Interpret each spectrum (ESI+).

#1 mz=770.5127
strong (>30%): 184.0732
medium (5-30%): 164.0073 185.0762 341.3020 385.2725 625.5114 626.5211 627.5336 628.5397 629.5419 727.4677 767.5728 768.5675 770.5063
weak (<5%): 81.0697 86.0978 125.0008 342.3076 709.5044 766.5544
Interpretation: A weak lead: PE O-40:10, C45H72NO7P, [M+H]+. This scan alone may not settle the call. Estimated probability 0.65. Observed at 671 s.
Assigned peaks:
184.0732 = C5H15NO4P+
341.3020 = C21H41O3+
385.2725 = C25H37O3+
627.5336 = C41H71O4+
727.4677 = C43H68O7P+ (loss of C2H5N)
770.5063 = precursor

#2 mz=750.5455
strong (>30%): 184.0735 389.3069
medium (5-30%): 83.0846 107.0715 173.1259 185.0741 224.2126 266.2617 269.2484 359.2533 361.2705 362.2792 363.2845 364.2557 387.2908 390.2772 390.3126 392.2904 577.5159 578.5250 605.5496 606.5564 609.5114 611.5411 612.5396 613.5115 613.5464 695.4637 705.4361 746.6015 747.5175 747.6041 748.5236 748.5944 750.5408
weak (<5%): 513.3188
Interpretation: Best ion formula, uncertain: C43H77NO7P+. This scan alone may not settle the call. Estimated probability 0.64. Observed at 514 s.
Assigned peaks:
83.0846 = C6H11+
184.0735 = C5H15NO4P+
361.2705 = C23H37O3+
362.2792 = C19H41NO3P+
389.3069 = C28H39N+•
392.2904 = C20H43NO4P+
577.5159 = C37H69O4+
605.5496 = C39H73O4+
606.5564 = C42H72NO+
750.5408 = precursor

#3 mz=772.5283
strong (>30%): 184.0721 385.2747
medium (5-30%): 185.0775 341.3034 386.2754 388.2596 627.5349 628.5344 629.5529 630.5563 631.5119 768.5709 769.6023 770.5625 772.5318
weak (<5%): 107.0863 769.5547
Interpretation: Best ion formula, uncertain: C45H75NO7P+. Class: Glycerophospholipids. Estimated probability 0.82. Observed at 643 s.
Assigned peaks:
184.0721 = C5H15NO4P+
341.3034 = C21H41O3+
385.2747 = C28H35N+•
388.2596 = C20H39NO4P+
629.5529 = C44H71NO+•
772.5318 = precursor

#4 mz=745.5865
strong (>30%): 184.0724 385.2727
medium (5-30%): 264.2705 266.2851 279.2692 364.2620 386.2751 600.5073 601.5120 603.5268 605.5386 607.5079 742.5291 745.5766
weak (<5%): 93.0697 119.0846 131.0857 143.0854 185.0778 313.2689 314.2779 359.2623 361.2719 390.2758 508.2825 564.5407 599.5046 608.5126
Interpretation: Likely formula C41H81N2O7P ([M+H]+, ion C41H82N2O7P+). Estimated probability 0.75. Observed at 686 s.
Assigned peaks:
119.0846 = C9H11+
131.0857 = C10H11+
184.0724 = C5H15NO4P+
361.2719 = C23H37O3+
364.2620 = C25H34NO+
385.2727 = C25H37O3+
600.5073 = C35H71NO4P+
607.5079 = C37H70NO3P+•
745.5766 = precursor

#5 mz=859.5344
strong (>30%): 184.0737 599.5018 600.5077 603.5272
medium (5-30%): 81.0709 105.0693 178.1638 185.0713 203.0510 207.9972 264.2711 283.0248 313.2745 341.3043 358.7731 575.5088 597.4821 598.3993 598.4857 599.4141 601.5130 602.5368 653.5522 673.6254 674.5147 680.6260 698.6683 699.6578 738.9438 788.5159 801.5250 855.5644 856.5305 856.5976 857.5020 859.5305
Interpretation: Small ions: 105.0693 C8H9+. No formula scored well. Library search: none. Observed at 614 s.

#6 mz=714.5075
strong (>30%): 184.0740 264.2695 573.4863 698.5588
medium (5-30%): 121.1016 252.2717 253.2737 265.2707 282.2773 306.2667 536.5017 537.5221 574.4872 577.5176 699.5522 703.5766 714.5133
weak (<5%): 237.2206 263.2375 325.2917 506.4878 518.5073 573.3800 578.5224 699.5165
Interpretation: Best ion formula, uncertain: C39H73NO8P+. Class: Glycerophospholipids. Estimated probability 0.88. Observed at 635 s.
Assigned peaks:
121.1016 = C9H13+
184.0740 = C12H10NO+
237.2206 = C16H29O+
282.2773 = C18H36NO+
536.5017 = C34H66NO3+
537.5221 = C35H69O3+
573.4863 = C37H65O4+
577.5176 = C37H69O4+

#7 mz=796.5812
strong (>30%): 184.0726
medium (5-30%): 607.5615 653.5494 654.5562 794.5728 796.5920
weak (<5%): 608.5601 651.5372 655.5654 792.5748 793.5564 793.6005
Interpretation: Best ion formula, uncertain: C45H83NO8P+. Class: Glycerophospholipids. Estimated probability 0.80. Observed at 617 s.
Assigned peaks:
184.0726 = C5H15NO4P+
607.5615 = C39H75O4+
653.5494 = C43H73O4+
654.5562 = C39H77NO4P+

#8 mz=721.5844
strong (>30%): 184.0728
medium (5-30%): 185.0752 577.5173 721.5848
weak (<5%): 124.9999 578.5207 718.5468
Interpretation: Likely formula C39H81N2O7P ([M+H]+, ion C39H82N2O7P+). Estimated probability 0.73. Observed at 584 s.
Assigned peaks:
124.9999 = C2H6O4P+
184.0728 = C5H15NO4P+
721.5848 = precursor

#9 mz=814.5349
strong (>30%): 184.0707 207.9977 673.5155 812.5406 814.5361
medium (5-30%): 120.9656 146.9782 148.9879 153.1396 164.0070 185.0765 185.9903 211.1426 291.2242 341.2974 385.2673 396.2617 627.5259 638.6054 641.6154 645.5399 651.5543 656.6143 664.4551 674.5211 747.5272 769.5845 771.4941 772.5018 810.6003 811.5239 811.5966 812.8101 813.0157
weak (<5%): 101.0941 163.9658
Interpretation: Best ion formula, uncertain: C45H78NNaO8P+. Observed at 805 s.

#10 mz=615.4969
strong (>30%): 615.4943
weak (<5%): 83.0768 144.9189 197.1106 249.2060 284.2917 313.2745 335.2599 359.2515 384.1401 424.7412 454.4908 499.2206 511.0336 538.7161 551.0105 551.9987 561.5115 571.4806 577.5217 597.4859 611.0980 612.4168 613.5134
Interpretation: Best ion formula, uncertain: C39H67O5+. Observed at 818 s.

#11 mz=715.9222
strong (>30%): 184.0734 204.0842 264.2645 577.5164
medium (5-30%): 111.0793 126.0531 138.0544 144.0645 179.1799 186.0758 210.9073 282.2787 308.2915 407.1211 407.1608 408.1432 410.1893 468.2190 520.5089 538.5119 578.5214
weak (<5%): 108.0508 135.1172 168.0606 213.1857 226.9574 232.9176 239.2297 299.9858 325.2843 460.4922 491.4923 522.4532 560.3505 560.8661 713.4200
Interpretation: Small ions: 144.0645 C6H10NO3+, 138.0544 C7H8NO2+. No formula scored well. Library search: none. Observed at 512 s.

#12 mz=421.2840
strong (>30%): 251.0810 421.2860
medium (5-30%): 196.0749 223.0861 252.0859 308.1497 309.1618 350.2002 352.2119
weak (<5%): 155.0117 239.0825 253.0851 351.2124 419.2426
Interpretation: Candidate ion formulas, none certain: C27H37N2O2+ 0.86. The first would be C27H36N2O2 as [M+H]+. Assuming C27H37N2O2+: fragment formulas: 251.0810 C15H11N2O2+, 223.0861 C14H11N2O+, 196.0749 C13H10NO+. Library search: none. Observed at 622 s.

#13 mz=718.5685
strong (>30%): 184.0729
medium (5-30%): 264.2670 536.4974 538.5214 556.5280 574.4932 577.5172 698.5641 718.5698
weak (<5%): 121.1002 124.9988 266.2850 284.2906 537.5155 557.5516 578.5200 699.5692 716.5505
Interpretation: Probably PC O-32:1, C40H80NO7P, as [M+H]+. Estimated probability 0.87. Observed at 651 s.
Assigned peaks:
124.9988 = C2H6O4P+
184.0729 = C5H15NO4P+
264.2670 = C18H34N+
556.5280 = C34H70NO4+
574.4932 = C33H69NO4P+
577.5172 = C37H69O4+
718.5698 = precursor

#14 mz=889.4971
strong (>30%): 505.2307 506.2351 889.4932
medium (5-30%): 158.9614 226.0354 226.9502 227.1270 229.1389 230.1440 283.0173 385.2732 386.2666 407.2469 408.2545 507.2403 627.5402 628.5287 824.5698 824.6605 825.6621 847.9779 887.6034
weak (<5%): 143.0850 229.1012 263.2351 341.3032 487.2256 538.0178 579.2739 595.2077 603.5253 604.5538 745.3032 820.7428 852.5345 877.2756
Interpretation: Best ion formula, uncertain: C50H75NaO10P+. Observed at 794 s.
Assigned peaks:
143.0850 = C11H11+
227.1270 = C12H19O4+
229.1012 = C18H13+
229.1389 = C10H22NaO4+
283.0173 = C6H13NaO9P+
341.3032 = C21H41O3+
385.2732 = C25H37O3+
487.2256 = C34H31O3+
889.4932 = precursor

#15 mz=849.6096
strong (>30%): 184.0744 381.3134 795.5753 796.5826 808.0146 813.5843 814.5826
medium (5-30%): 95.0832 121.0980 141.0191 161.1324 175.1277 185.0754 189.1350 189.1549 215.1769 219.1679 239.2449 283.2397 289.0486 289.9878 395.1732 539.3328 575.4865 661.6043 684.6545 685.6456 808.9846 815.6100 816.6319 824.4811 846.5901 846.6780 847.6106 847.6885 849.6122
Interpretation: Probably PC 40:7, C48H82NO8P, as [M+NH4]+. Estimated probability 0.75. Observed at 675 s.
Assigned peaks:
161.1324 = C12H17+
184.0744 = C12H10NO+
283.2397 = C21H31+
381.3134 = C27H41O+
685.6456 = C46H85O3+
795.5753 = C48H80N2O5P+ (loss of 3 H2O)
796.5826 = C45H83NO8P+ (loss of C3H3N)
813.5843 = C48H82N2O6P+ (loss of 2 H2O)

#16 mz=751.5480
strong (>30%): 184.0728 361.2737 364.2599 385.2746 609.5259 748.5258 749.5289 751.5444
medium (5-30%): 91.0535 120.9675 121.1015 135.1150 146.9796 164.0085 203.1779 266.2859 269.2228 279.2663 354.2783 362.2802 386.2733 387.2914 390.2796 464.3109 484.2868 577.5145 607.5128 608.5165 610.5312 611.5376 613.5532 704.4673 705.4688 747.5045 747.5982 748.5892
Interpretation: Best ion formula, uncertain: C43H77NO7P+. What was isolated is the M+1 isotope of that ion. Observed at 723 s.

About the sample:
Sample origin: Mus musculus
Instrument: maXis
Title: CalTech murine model autism study
Tags: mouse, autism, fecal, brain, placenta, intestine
